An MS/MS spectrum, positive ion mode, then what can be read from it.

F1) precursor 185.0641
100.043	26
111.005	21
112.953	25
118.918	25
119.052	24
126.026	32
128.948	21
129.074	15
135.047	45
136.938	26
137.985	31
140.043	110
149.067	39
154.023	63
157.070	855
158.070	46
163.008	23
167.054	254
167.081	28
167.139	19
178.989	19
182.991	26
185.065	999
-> Losses from the precursor: H2O to 167.054, CO to 157.070, CH3NO to 140.043. Low-mass fragments fit 140.043 C5H6N3O2+. No formula scored well. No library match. RT = 0.4 min

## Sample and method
Source: Homo sapiens
Mass spectrometer: maXis
Material: urine
Clinical group: healthy
Study: DrugMetabolism
